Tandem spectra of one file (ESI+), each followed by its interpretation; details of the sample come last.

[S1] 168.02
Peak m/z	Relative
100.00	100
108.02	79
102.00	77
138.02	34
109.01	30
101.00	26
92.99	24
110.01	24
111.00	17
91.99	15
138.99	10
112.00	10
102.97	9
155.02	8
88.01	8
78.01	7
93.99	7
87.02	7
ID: Likely magnesium adduct ion: MgC5H8N2OS+. Estimated probability 0.67. Elutes at 3.5 min.

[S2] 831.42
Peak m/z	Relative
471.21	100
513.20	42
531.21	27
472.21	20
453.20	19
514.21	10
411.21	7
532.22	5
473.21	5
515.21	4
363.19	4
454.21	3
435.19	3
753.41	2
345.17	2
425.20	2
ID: Best ion formula, uncertain: C42H64NaO15+. This ion alone may not settle the call. Estimated probability 0.51. Elutes at 3.4 min.

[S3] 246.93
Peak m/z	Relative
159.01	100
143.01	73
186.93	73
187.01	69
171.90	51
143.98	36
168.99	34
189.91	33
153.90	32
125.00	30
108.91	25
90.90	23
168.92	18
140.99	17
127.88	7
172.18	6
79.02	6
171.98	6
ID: Reads as inorganic or metal-containing ion. A better scan would help confirm this. Estimated probability 0.71. Elutes at 3.5 min.

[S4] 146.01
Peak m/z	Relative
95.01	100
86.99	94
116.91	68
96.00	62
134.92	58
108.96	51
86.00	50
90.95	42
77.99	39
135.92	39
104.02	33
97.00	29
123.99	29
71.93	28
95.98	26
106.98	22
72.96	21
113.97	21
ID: Reads as inorganic or metal-containing ion. A better scan would help confirm this. Estimated probability 0.73. Elutes at 2.6 min.

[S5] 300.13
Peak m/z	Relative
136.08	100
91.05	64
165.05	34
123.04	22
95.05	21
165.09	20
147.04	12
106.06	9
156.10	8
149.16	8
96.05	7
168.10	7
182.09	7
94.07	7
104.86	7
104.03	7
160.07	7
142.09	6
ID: Ion C17H18NO4+, likely [M+H]+ of C17H17NO4; structure open. Estimated probability 0.81. Elutes at 2.5 min.

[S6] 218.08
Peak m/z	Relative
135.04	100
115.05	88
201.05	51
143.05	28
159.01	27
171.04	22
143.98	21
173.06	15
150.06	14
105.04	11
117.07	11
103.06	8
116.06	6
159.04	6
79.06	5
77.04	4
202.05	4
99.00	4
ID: Ion C12H12NO3+, likely [M+H]+ of C12H11NO3; structure open. Likely class: Benzodioxoles. Estimated probability 0.90. Elutes at 2.7 min.
Candidates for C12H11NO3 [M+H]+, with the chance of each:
  5-(1,3-benzodioxol-5-yl)penta-2,4-dienamide, NC(=O)C=CC=Cc1ccc2c(c1)OCO2 (in silico): 0.09
  5-(1,3-benzodioxol-5-yl)-3-methylidenepyrrolidin-2-one, C=C1CC(c2ccc3c(c2)OCO3)NC1=O: 0.07
  O=C1C=CCC(c2ccc3c(c2)OCO3)N1 (in silico): 0.04
  not listed: 0.80

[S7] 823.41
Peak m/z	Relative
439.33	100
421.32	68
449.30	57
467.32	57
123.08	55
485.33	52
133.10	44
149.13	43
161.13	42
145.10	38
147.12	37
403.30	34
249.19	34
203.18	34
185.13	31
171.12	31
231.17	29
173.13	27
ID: Best ion formula, uncertain: C42H63O16+. Estimated probability 0.83. Elutes at 3.2 min.

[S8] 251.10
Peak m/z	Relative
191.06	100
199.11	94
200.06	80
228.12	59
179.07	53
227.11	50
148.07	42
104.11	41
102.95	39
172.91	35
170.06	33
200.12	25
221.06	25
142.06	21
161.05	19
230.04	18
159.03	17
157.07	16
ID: Best ion formula, uncertain: C15H16NaO2+. This ion alone may not settle the call. Elutes at 3.7 min.

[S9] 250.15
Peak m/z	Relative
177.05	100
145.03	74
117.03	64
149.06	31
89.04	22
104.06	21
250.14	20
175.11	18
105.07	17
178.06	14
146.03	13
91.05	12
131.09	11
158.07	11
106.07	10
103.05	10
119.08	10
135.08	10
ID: Best ion formula, uncertain: C14H20NO3+. Estimated probability 0.78. Elutes at 2.7 min.

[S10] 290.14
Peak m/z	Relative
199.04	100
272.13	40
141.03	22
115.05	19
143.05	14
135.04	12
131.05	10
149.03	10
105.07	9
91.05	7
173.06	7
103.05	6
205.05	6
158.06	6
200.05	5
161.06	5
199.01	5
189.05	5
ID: Best ion formula, uncertain: C16H20NO4+. Elutes at 2.8 min.

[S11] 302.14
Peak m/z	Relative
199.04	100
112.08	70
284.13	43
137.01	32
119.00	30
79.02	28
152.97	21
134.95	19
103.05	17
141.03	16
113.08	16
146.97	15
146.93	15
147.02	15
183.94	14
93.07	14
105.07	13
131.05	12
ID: Best ion formula, uncertain: C17H20NO4+. Elutes at 3.4 min.

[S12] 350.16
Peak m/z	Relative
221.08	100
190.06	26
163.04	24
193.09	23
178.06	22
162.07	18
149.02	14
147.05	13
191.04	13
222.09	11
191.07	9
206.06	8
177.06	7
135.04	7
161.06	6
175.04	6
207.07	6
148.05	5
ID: Ion C18H24NO6+, likely [M+H]+ of C18H23NO6; structure open. Likely class: Cinnamic acids and derivatives. Estimated probability 0.81. Elutes at 2.9 min.
Candidates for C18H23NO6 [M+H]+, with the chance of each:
  COc1cc(C=CC(=O)OCC(=O)N2CCCC2)cc(OC)c1OC: 0.09
  COc1cc(C=CC(=O)N2CCC(C(=O)O)CC2)cc(OC)c1OC: 0.04
  COc1cc(C=CC(=O)N2CCCC(C(=O)O)C2)cc(OC)c1OC: 0.03
  not listed: 0.84

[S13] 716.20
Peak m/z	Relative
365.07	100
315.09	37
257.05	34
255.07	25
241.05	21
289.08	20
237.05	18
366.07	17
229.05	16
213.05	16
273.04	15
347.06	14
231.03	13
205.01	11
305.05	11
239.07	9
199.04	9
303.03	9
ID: Likely COC(=O)CC1CC2(SC34CC(CC(=O)OC)OC(C)C3(O)C(=O)c3c(O)cccc3C4=O)C(=O)c3cccc(O)c3C(=O)C2(O)C(C)O1 (C34H34O14S, [M+NH4]+). Estimated probability 0.82. Elutes at 3.5 min.
Candidates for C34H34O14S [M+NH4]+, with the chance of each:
  COC(=O)CC1CC2(SC34CC(CC(=O)OC)OC(C)C3(O)C(=O)c3c(O)cccc3C4=O)C(=O)c3cccc(O)c3C(=O)C2(O)C(C)O1: 0.82
  not listed: 0.18

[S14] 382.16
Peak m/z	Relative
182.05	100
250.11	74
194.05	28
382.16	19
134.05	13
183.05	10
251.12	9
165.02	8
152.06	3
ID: Likely CSc1nc(NCC=C(C)C)c2ncn(C3OC(CO)C(O)C3O)c2n1 (C16H23N5O4S, [M+H]+). Likely class: Purine nucleosides. Estimated probability 0.77. Elutes at 2.9 min.
Candidates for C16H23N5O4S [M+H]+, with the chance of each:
  CSc1nc(NCC=C(C)C)c2ncn(C3OC(CO)C(O)C3O)c2n1: 0.77
  not listed: 0.23

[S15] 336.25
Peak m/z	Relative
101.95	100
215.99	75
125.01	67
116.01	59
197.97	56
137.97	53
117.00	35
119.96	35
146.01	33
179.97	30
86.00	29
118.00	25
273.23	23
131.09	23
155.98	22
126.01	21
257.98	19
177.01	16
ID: Best ion formula, uncertain: C20H34NO3+. Elutes at 3.4 min.

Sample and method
Instrument: Maxis II HD Bruker q-TOF
Run details: run type: standard
Data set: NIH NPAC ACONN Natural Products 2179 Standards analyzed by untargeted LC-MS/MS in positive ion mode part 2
